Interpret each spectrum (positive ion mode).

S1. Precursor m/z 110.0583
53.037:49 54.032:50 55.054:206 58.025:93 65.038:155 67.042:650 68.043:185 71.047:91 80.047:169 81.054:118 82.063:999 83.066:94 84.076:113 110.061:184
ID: Neutral losses: CO to 82.063, CH2O to 80.047, CH3NO to 65.038. Fragments with one fitting formula: 55.054 C4H7+. It comes off at 1.5 min.

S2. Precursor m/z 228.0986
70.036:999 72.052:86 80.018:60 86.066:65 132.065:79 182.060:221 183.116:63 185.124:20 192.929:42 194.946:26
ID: Ion formula probably C14H14NO2+. This scan alone may not settle the call. It comes off at 1.5 min.

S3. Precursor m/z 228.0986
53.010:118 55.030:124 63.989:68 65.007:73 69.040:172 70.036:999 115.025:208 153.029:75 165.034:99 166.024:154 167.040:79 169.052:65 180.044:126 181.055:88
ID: Ion formula probably C14H14NO2+. This scan alone may not settle the call. Much of the strong signal is not assigned to this ion. It comes off at 1.5 min.

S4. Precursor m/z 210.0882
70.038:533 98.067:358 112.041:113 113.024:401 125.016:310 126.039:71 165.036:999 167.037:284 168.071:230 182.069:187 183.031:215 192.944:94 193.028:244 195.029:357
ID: Fragments with one fitting formula: 113.024 C5H5O3+, 112.041 C5H6NO2+. It comes off at 1.5 min.

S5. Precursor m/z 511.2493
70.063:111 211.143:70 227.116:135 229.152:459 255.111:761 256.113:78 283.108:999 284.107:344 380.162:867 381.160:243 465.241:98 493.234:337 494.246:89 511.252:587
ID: Ion formula probably C27H35N4O6+. (p = 0.64). It comes off at 1.6 min.
Peaks:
211.143: C11H19N2O2+
227.116: C14H15N2O+
229.152: C11H21N2O3+
255.111: C15H15N2O2+
283.108: C16H15N2O3+
381.160: C25H21N2O2+
511.252: C27H35N4O6+ precursor

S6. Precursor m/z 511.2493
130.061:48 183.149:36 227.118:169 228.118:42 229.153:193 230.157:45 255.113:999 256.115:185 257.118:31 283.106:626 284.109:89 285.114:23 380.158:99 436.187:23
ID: C27H35N4O6+; most likely C27H34N4O6 as [M+H]+. No structure assigned. This scan alone may not settle the call. (p = 0.90). It comes off at 1.6 min.
Peaks:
130.061: C4H8N3O2+
227.118: C14H15N2O+
228.118: C6H18N3O6+
229.153: C11H21N2O3+
255.113: C15H15N2O2+
283.106: C16H15N2O3+
380.158: C21H22N3O4+

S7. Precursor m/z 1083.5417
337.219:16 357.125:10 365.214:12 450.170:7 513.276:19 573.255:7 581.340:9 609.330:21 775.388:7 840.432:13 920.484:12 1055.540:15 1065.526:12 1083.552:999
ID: Neutral losses: H2O to 1065.526, CO to 1055.540. It comes off at 1.6 min.

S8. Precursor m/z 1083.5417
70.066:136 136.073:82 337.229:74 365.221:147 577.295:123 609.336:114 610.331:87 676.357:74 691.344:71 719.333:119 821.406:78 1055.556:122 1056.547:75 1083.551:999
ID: Fragments with one fitting formula: 70.066 C4H8N+. Possible markers: 70.066 (proline immonium). It comes off at 1.6 min.

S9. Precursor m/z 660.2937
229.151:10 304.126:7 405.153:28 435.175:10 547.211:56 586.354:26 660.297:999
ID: Tentatively CC(C)CC(N)C(=O)N1CCCC1C(=O)NC(Cc1ccccc1)C(=O)NC(Cc1ccccc1)C(=O)NC(CC(=O)O)C(=O)O or a related isomer (C33H43N5O8, [M+Na]+). (p = 0.51). It comes off at 1.6 min.
Peaks:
229.151: C9H22N2NaO3+
660.297: C33H43N5NaO8+ precursor
Candidates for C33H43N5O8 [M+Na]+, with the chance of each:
CC(C)CC(N)C(=O)N1CCCC1C(=O)NC(Cc1ccccc1)C(=O)NC(Cc1ccccc1)C(=O)NC(CC(=O)O)C(=O)O (51%)
something else (49%)

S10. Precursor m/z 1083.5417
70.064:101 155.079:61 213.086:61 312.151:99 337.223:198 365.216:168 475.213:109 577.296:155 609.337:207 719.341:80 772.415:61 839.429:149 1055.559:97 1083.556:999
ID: Fragments with one fitting formula: 70.064 C4H8N+. Possible markers: 70.064 (proline immonium). It comes off at 1.7 min.

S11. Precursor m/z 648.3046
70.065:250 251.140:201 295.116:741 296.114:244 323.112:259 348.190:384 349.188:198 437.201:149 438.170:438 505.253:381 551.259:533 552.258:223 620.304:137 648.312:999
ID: Ion formula probably C31H43N7NaO7+. This ion alone may not settle the call. (p = 0.57). It comes off at 1.7 min.
Peaks:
70.065: C4H8N+
648.312: C31H43N7NaO7+ precursor

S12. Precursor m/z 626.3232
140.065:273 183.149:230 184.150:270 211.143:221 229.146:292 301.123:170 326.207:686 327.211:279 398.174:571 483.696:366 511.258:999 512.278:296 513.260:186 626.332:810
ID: C31H44N7O7+; most likely C31H43N7O7 as [M+H]+. No structure assigned. This scan alone may not settle the call. (p = 0.82). It comes off at 1.7 min.
Peaks:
183.149: C10H19N2O+
211.143: C11H19N2O2+
626.332: C31H44N7O7+ precursor

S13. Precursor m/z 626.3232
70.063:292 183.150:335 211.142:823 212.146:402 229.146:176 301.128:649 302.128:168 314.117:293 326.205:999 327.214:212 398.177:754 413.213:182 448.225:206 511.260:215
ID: C31H44N7O7+; most likely C31H43N7O7 as [M+H]+. No structure assigned. This scan alone may not settle the call. (p = 0.81). It comes off at 1.7 min.
Peaks:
183.150: C10H19N2O+
211.142: C11H19N2O2+
302.128: C19H16N3O+
398.177: C15H24N7O6+
511.260: C26H35N6O5+

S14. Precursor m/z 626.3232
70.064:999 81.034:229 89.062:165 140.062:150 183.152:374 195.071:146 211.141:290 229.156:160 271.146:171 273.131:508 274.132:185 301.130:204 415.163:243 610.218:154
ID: C31H44N7O7+; most likely C31H43N7O7 as [M+H]+. No structure assigned. This scan alone may not settle the call. (p = 0.74). It comes off at 1.7 min.
Peaks:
70.064: C4H8N+
81.034: C5H5O+
195.071: C4H11N4O5+
271.146: C21H19+
415.163: C20H23N4O6+

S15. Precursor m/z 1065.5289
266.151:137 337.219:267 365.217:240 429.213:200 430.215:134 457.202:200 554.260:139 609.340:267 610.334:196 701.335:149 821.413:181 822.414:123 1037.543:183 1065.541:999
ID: Unknown. It comes off at 1.8 min.

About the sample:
Species: Antarctic bacteria
Instrument: Agilent QTOF
Preparation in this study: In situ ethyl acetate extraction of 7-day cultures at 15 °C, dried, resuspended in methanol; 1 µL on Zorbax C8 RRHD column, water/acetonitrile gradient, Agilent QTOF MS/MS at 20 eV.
This injection: medium: SBD; treatment: untreated control
Project: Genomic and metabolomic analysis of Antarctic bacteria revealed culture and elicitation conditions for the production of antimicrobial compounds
